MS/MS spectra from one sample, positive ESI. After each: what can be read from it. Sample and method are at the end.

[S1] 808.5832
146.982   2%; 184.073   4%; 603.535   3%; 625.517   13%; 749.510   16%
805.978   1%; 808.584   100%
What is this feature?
Best ion formula, uncertain: C44H84NNaO8P+. Likely class: Glycerophospholipids. Confidence 0.64. Retention time: 429 s.
Peak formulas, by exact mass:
146.982: C2H5NaO4P+
749.510: C41H75NaO8P+ loss of C3H9N
808.584: C44H84NNaO8P+ precursor

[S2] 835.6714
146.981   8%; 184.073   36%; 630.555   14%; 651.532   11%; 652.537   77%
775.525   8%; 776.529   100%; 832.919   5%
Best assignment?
Best ion formula, uncertain: C49H92N2O6P+. Retention time: 429 s.

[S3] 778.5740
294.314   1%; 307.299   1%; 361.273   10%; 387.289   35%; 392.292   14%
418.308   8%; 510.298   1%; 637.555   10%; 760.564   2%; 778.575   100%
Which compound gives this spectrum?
Tentatively the lipid PE O-40:6 (C45H80NO7P, [M+H]+). Confidence 0.55. Retention time: 443 s.
Peak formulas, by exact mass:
361.273: C23H37O3+
387.289: C25H39O3+
510.298: C27H45NO6P+
637.555: C43H73O3+
760.564: C45H79NO6P+ loss of H2O
778.575: C45H81NO7P+ precursor

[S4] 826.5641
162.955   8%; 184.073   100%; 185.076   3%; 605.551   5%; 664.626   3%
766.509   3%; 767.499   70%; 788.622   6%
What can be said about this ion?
Best ion formula, uncertain: C45H81NO10P+. Likely class: Glycerophospholipids. This scan alone may not settle the call. Confidence 0.70. Retention time: 449 s.
Structure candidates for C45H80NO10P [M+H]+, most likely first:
8% CCCCCCCCCCCCCCCCC(=O)OCC(COP(=O)([O-])OCC[N+](C)(C)C)OC(=O)CCCC=CCC1C=CC(=O)C1C=CC(O)CCCCC
4% CCCCCCCCCCCCCCCCC(=O)OC(COC(=O)CCCC=CCC1C=CC(=O)C1C=CC(O)CCCCC)COP(=O)([O-])OCC[N+](C)(C)C
88% none of these
Peak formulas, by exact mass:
184.073: C5H15NO4P+
605.551: C39H73O4+

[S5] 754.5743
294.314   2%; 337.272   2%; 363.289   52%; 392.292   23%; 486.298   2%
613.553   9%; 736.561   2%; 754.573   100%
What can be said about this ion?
Tentatively the lipid PE O-38:4 (C43H80NO7P, [M+H]+). Confidence 0.60. Retention time: 452 s.
Peak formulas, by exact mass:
363.289: C23H39O3+
613.553: C41H73O3+
754.573: C43H81NO7P+ precursor

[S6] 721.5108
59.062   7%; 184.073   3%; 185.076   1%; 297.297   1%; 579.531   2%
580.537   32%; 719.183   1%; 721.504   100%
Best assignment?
Best ion formula, uncertain: C44H70N2O4P+. This ion alone may not settle the call. Retention time: 454 s.

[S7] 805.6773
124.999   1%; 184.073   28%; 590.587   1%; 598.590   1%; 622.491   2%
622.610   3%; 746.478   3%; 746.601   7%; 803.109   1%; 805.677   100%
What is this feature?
Probably SM 40:0;O3, C45H93N2O7P, as [M+H]+. This scan alone may not settle the call. Confidence 0.71. Retention time: 454 s.
Peak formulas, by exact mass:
184.073: C5H15NO4P+
622.610: C40H80NO3+
746.601: C42H85NO7P+ loss of C3H9N
805.677: C45H94N2O7P+ precursor

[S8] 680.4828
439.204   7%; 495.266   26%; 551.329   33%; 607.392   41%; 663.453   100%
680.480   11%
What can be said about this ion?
[M+NH4]+ of C42H63O4P, probably Tris(2,4-di-tert-butylphenyl)phosphate, CC(C)(C)c1ccc(OP(=O)(Oc2ccc(C(C)(C)C)cc2C(C)(C)C)Oc2ccc(C(C)(C)C)cc2C(C)(C)C)c(C(C)(C)C)c1. Likely class: Organic phosphoric acids and derivatives. Confidence 0.73. Retention time: 456 s.
Structure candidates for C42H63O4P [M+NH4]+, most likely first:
73% Tris(2,4-di-tert-butylphenyl)phosphate, CC(C)(C)c1ccc(OP(=O)(Oc2ccc(C(C)(C)C)cc2C(C)(C)C)Oc2ccc(C(C)(C)C)cc2C(C)(C)C)c(C(C)(C)C)c1
4% tris(3,5-ditert-butylphenyl) phosphate, CC(C)(C)c1cc(OP(=O)(Oc2cc(C(C)(C)C)cc(C(C)(C)C)c2)Oc2cc(C(C)(C)C)cc(C(C)(C)C)c2)cc(C(C)(C)C)c1
23% none of these
Peak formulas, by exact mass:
439.204: C26H32O4P+
495.266: C30H40O4P+
551.329: C34H48O4P+
607.392: C38H56O4P+ loss of C4H11N
663.453: C42H64O4P+ loss of NH3
680.480: C42H67NO4P+ precursor

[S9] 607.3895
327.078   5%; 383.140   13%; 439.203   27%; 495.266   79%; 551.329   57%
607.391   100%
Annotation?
C38H56O4P+; most likely C38H55O4P as [M+H]+. No structure assigned. Likely class: Organic phosphoric acids and derivatives. Confidence 0.87. Retention time: 458 s.
Structure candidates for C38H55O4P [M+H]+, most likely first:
16% CC(C)(C)c1ccc(OP(=O)(Oc2ccc(C(C)(C)C)cc2C(C)(C)C)Oc2ccc(C(C)(C)C)cc2C(C)(C)C)cc1 (in silico)
4% (2-tert-butylphenyl) bis(2,4-ditert-butylphenyl) phosphate, CC(C)(C)c1ccc(OP(=O)(Oc2ccccc2C(C)(C)C)Oc2ccc(C(C)(C)C)cc2C(C)(C)C)c(C(C)(C)C)c1
80% none of these
Peak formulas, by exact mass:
383.140: C22H24O4P+
439.203: C26H32O4P+
495.266: C30H40O4P+
551.329: C34H48O4P+ loss of C4H8
607.391: C38H56O4P+ precursor

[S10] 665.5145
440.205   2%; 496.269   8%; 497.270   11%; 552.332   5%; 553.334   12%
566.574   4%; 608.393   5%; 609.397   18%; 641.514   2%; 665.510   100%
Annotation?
Composition C41H70NaO5+; not identified further. This ion alone may not settle the call. Retention time: 462 s.

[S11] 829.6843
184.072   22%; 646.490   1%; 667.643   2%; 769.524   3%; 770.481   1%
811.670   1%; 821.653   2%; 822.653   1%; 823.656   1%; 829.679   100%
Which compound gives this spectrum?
Tentatively the lipid SM 42:2;O3 (C47H93N2O7P, [M+H]+). Confidence 0.58. Retention time: 463 s.
Peak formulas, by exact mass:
184.072: C5H15NO4P+
829.679: C47H94N2O7P+ precursor

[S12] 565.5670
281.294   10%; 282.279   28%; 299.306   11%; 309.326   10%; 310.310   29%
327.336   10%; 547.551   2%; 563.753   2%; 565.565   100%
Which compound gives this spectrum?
[M+H]+ of C36H72N2O2; probably N-[2-(hexadecanoylamino)ethyl]octadecanamide, CCCCCCCCCCCCCCCCCC(=O)NCCNC(=O)CCCCCCCCCCCCCCC or a near isomer. Likely class: Fatty Acyls. Confidence 0.73. Retention time: 464 s.
Structure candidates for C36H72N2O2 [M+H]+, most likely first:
73% N-[2-(hexadecanoylamino)ethyl]octadecanamide, CCCCCCCCCCCCCCCCCC(=O)NCCNC(=O)CCCCCCCCCCCCCCC
27% none of these
Peak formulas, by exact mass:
281.294: C18H37N2+
282.279: C18H36NO+
299.306: C18H39N2O+
309.326: C20H41N2+
310.310: C20H40NO+
327.336: C20H43N2O+
547.551: C36H71N2O+ loss of H2O
565.565: C36H73N2O2+ precursor

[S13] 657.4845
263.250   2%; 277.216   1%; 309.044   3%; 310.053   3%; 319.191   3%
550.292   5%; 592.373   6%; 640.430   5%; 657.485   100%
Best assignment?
Composition C39H70KO5+; not identified further. This ion alone may not settle the call. Retention time: 464 s.

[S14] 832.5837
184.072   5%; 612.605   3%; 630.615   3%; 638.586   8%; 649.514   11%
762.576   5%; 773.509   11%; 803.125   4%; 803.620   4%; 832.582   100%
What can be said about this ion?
C48H83NO8P+; most likely C48H82NO8P as [M+H]+. No structure assigned. Likely class: Glycerophospholipids. Confidence 0.76. Retention time: 465 s.
Peak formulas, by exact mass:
184.072: C5H15NO4P+
612.605: C42H78NO+
630.615: C42H80NO2+
638.586: C43H76NO2+
762.576: C45H81NO6P+ loss of C3H2O2
773.509: C45H74O8P+ loss of C3H9N
832.582: C48H83NO8P+ precursor

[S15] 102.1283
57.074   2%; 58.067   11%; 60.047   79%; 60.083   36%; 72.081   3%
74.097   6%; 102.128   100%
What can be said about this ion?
Best ion formula, uncertain: C6H16N+. Some main peaks are unassigned, so the spectrum may be mixed. Retention time: 466 s.

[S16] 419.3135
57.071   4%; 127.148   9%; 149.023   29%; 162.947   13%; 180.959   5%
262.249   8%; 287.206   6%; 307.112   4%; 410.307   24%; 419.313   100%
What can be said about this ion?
Low-mass fragments fit 127.148 C9H19+, 57.071 C4H9+. No confident formula. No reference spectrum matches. Retention time: 467 s.

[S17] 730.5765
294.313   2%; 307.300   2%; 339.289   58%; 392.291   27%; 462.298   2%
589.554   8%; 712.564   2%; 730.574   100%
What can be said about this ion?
Tentatively the lipid PE O-36:2 (C41H80NO7P, [M+H]+). Confidence 0.55. Retention time: 467 s.
Peak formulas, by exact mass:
339.289: C21H39O3+
589.554: C39H73O3+
712.564: C41H79NO6P+ loss of H2O
730.574: C41H81NO7P+ precursor

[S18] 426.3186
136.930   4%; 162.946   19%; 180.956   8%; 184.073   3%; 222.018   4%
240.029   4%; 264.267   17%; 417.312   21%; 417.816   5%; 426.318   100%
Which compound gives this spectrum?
No confident formula. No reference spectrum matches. Retention time: 468 s.

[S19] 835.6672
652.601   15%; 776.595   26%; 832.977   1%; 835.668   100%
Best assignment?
Probably SM 42:2;O2, C47H93N2O6P, as [M+Na]+. Confidence 0.82. Retention time: 470 s.
Peak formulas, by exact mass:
776.595: C44H84NNaO6P+ loss of C3H9N
835.668: C47H93N2NaO6P+ precursor

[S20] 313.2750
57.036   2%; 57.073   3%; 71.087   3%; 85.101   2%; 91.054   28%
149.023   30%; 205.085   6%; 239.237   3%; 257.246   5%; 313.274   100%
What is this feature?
Composition C19H37O3+; not identified further. Retention time: 481 s.

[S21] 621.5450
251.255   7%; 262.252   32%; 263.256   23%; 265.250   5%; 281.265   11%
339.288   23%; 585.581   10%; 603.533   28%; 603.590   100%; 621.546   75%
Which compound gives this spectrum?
Best ion formula, uncertain: C39H73O5+. Some main peaks are unassigned, so the spectrum may be mixed. Retention time: 487 s.

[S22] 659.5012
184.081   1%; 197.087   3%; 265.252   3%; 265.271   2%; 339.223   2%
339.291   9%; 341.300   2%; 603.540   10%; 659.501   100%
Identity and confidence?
Composition C39H72KO5+; not identified further. This ion alone may not settle the call. Retention time: 487 s.

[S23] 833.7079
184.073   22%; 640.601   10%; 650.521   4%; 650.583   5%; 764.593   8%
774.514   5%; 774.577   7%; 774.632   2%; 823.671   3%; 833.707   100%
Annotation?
C47H98N2O7P+; most likely C47H97N2O7P as [M+H]+. No structure assigned. This scan alone may not settle the call. Confidence 0.83. Retention time: 488 s.
Peak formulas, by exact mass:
184.073: C5H15NO4P+
650.583: C37H81NO5P+
774.632: C44H89NO7P+ loss of C3H9N
833.707: C47H98N2O7P+ precursor

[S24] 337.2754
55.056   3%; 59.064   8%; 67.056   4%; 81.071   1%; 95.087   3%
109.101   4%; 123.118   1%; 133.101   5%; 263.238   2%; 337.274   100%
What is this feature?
Low-mass fragments fit 133.101 C10H13+, 109.101 C8H13+, 81.071 C6H9+. No confident formula. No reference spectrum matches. Retention time: 490 s.

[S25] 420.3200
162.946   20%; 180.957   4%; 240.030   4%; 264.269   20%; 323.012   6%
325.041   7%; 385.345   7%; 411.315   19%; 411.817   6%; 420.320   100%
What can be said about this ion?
No confident formula. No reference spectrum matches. Retention time: 490 s.

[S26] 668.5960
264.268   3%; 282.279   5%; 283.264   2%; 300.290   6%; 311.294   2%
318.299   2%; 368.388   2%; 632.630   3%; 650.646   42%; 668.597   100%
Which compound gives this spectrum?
Composition C42H79NNaO3+; not identified further. This ion alone may not settle the call. Retention time: 491 s.

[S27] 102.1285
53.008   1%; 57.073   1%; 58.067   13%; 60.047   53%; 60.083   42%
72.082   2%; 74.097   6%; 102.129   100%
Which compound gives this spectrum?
Best ion formula, uncertain: C6H16N+. Retention time: 492 s.

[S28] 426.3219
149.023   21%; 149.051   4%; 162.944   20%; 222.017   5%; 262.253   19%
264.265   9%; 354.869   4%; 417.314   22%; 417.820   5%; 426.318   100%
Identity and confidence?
No confident formula. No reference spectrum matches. Retention time: 492 s.

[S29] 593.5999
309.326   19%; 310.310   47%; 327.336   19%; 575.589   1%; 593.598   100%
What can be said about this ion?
[M+H]+ of C38H76N2O2; probably CCCCCCCCCCCCCCCCCC(=O)NCCNC(=O)CCCCCCCCCCCCCCCCC or a near isomer. Likely class: Fatty Acyls. Confidence 0.75. Retention time: 493 s.
Structure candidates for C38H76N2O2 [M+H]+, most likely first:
75% CCCCCCCCCCCCCCCCCC(=O)NCCNC(=O)CCCCCCCCCCCCCCCCC
25% none of these
Peak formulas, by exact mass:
309.326: C20H41N2+
310.310: C20H40NO+
327.336: C20H43N2O+
593.598: C38H77N2O2+ precursor

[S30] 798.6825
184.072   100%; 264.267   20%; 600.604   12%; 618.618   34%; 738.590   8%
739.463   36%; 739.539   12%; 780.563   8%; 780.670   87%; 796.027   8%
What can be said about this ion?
Neutral losses: H2O to 780.670, C6H12O6 to 618.618. No confident formula. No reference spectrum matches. Retention time: 493 s.

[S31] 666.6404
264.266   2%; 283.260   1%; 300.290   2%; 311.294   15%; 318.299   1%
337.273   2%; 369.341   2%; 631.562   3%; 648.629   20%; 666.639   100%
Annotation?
Tentatively the lipid Cer 42:1;O3 (C42H83NO4, [M+H]+). Confidence 0.50. Retention time: 496 s.
Peak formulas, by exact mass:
264.266: C18H34N+
283.260: C18H35O2+
300.290: C18H38NO2+
311.294: C20H39O2+
318.299: C18H40NO3+
337.273: C21H37O3+
648.629: C42H82NO3+ loss of H2O
666.639: C42H84NO4+ precursor

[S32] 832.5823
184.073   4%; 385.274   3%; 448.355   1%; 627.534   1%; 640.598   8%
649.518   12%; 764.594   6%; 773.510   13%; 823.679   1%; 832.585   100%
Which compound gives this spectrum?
C46H84NNaO8P+; most likely C46H84NO8P as [M+Na]+. No structure assigned. Likely class: Glycerophospholipids. This scan alone may not settle the call. Confidence 0.75. Retention time: 498 s.
Peak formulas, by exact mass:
385.274: C25H37O3+
773.510: C43H75NaO8P+ loss of C3H9N
832.585: C46H84NNaO8P+ precursor

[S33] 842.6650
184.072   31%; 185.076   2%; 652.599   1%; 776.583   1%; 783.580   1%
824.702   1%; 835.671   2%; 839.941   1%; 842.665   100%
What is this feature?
C48H93NO8P+; most likely C48H92NO8P as [M+H]+. No structure assigned. Likely class: Glycerophospholipids. Confidence 0.88. Retention time: 498 s.
Peak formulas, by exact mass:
184.072: C5H15NO4P+
842.665: C48H93NO8P+ precursor

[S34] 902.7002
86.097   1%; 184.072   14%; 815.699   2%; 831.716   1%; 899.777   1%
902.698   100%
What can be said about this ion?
Best ion formula, uncertain: C54H97NO7P+. Likely class: Glycerophospholipids. Confidence 0.72. Retention time: 504 s.
Peak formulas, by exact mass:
86.097: C5H12N+
184.072: C5H15NO4P+
815.699: C52H96O4P+ loss of C2HNO3
902.698: C54H97NO7P+ precursor

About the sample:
Source: Homo sapiens
Preparation in this study: Serum lipid extraction.
Sample metadata: clinical group: benign multiple sclerosis; material: serum; method: LC-QTOF positive mode
Study: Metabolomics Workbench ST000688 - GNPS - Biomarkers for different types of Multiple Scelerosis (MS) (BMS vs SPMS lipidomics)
